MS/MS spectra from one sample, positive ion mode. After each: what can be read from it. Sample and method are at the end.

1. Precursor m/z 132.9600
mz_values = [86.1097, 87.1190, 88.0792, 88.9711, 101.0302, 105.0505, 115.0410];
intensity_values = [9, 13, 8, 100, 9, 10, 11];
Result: Reads as inorganic or metal-containing ion. A better scan would help confirm this. Estimated probability 0.78. tR 76 s.

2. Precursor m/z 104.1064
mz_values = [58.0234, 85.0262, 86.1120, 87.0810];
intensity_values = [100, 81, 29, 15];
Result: Best ion formula, uncertain: C5H14NO+. A better scan would help confirm this. Some main peaks are unassigned, so the spectrum may be mixed. tR 112 s.

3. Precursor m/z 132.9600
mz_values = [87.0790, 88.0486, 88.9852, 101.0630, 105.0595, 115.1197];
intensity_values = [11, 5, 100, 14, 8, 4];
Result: Reads as inorganic or metal-containing ion. A better scan would help confirm this. Estimated probability 0.78. tR 27 s.

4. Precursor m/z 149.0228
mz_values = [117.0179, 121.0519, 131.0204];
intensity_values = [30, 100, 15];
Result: Best ion formula, uncertain: C8H5O3+. A better scan would help confirm this. Some main peaks are unassigned, so the spectrum may be mixed. tR 85 s.

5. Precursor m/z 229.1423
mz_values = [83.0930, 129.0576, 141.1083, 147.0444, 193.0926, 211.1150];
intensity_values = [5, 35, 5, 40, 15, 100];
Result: Best ion formula, uncertain: C12H21O4+. A better scan would help confirm this. Some main peaks are unassigned, so the spectrum may be mixed. tR 7 s.

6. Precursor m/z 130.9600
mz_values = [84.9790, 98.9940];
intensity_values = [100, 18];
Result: Reads as inorganic or metal-containing ion. A better scan would help confirm this. Estimated probability 0.78. tR 95 s.

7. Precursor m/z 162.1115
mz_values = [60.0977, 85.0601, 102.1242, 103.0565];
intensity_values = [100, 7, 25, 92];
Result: Best ion formula, uncertain: C7H16NO3+. A better scan would help confirm this. Some main peaks are unassigned, so the spectrum may be mixed. tR 112 s.

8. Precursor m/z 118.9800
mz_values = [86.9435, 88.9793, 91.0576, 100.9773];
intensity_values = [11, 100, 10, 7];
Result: Reads as inorganic or metal-containing ion. A better scan would help confirm this. Estimated probability 0.78. tR 22 s.

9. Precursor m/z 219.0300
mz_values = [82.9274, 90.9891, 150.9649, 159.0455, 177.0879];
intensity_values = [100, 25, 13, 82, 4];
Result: Reads as inorganic or metal-containing ion. A better scan would help confirm this. Estimated probability 0.78. tR 105 s.

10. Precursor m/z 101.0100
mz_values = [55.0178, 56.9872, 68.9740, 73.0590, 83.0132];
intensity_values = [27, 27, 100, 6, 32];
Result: Reads as inorganic or metal-containing ion. A better scan would help confirm this. Estimated probability 0.78. tR 87 s.

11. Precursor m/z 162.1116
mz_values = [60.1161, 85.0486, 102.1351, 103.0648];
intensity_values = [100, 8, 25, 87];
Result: Best ion formula, uncertain: C7H16NO3+. A better scan would help confirm this. Some main peaks are unassigned, so the spectrum may be mixed. tR 113 s.

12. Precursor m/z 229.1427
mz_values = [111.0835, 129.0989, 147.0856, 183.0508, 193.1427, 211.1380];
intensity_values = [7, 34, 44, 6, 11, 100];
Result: Best ion formula, uncertain: C12H21O4+. A better scan would help confirm this. Some main peaks are unassigned, so the spectrum may be mixed. tR 85 s.

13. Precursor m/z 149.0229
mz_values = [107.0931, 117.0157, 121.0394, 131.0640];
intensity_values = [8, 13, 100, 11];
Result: Best ion formula, uncertain: C8H5O3+. A better scan would help confirm this. Some main peaks are unassigned, so the spectrum may be mixed. tR 43 s.

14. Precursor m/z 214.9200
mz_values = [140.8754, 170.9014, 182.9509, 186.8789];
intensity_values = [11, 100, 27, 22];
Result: Reads as inorganic or metal-containing ion. A better scan would help confirm this. Estimated probability 0.78. tR 94 s.

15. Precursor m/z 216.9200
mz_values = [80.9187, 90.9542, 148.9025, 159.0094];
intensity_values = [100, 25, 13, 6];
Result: Reads as inorganic or metal-containing ion. Estimated probability 0.65. tR 103 s.

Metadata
Organism or sample type: Homo sapiens
Instrument: LTQ Orbitrap Velos (Thermo Scientific)
Study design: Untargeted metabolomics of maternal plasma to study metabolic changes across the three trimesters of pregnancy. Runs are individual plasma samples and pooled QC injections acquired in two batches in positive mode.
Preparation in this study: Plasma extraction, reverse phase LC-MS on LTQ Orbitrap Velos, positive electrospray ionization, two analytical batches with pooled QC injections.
Material: maternal plasma
Study: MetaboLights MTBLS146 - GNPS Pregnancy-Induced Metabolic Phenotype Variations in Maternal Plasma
